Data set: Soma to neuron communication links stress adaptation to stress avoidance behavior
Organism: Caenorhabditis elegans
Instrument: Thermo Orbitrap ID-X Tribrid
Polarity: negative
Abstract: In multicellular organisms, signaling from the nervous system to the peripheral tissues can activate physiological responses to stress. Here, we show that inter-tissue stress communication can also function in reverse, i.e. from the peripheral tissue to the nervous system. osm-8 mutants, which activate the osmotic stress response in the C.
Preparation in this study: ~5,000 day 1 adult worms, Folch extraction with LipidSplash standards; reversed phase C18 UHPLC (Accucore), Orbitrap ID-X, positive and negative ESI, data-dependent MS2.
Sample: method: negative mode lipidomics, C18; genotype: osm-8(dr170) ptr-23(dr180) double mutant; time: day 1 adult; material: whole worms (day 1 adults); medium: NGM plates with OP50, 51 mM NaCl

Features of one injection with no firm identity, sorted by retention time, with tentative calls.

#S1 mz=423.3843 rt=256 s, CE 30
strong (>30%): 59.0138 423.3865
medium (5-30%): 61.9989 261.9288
Ion formula probably C27H51O3-. A better scan would help confirm this. The spectrum may be mixed.
Annotated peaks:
  59.0138 C2H3O2-
  423.3865 C27H51O3- (precursor)

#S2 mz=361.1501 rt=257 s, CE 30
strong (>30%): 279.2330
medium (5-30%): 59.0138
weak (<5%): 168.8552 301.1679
Ion formula probably C16H25O9-. A better scan would help confirm this. Much of the strong signal is not assigned to this ion. The spectrum may be mixed.

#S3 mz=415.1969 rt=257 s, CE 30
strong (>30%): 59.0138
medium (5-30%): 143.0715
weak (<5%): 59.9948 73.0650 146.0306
Ion formula probably C20H31O9-. The spectrum may be mixed.
Annotated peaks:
  59.0138 C2H3O2-
  143.0715 C7H11O3-

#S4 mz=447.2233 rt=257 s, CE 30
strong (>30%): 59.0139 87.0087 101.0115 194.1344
Ion formula probably C21H35O10-. A better scan would help confirm this.
Annotated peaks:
  59.0139 C2H3O2-
  87.0087 C3H3O3-

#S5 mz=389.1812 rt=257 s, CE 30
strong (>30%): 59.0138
Ion formula probably C18H29O9-. The spectrum may be mixed.
Annotated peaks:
  59.0138 C2H3O2-

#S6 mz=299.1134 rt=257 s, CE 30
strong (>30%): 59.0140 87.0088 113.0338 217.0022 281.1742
Ion formula probably C14H19O7-. A better scan would help confirm this. The spectrum may be mixed.

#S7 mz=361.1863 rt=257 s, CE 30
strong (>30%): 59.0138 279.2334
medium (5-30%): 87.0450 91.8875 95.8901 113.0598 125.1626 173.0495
Ion formula probably C17H29O8-. Much of the strong signal is not assigned to this ion. The spectrum may be mixed.

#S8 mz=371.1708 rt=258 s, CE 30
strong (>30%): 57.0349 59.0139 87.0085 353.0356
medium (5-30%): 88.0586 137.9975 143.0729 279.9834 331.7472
Composition C18H27O8-; not identified further. A better scan would help confirm this. The spectrum may be mixed.
Annotated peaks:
  57.0349 C3H5O-
  59.0139 C2H3O2-
  87.0085 C3H3O3-

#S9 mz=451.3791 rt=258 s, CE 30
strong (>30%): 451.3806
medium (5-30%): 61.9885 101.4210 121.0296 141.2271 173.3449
Ion formula probably C28H51O4-. A better scan would help confirm this. The spectrum may be mixed.

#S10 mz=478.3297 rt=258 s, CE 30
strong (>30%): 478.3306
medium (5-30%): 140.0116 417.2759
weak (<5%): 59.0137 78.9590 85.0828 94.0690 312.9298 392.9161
Composition C24H49NO6P-; not identified further.

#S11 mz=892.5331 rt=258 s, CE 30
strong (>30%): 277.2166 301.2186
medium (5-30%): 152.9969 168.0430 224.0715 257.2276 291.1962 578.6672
Ion formula probably C48H79NO12P-. Class: Glycerophospholipids.
Annotated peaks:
  168.0430 C4H11NO4P-
  224.0715 C14H10NO2-
  257.2276 C19H29-
  277.2166 C18H29O2-
  291.1962 C18H27O3-

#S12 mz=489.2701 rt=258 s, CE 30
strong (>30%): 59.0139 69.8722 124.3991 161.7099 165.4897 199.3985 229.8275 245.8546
Ion formula probably C24H41O10-. A better scan would help confirm this. Much of the strong signal is not assigned to this ion. The spectrum may be mixed.

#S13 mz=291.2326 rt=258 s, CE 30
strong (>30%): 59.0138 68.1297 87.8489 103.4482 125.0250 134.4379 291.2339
Composition C19H31O2-; not identified further. A better scan would help confirm this. Much of the strong signal is not assigned to this ion.

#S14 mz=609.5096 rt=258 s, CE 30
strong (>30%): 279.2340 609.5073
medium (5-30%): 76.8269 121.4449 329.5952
Ion formula probably C37H69O6-. A better scan would help confirm this.

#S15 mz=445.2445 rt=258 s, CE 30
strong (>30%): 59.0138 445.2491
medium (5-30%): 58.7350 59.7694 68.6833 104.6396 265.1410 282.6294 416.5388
Ion formula probably C22H37O9-. A better scan would help confirm this. The spectrum may be mixed.
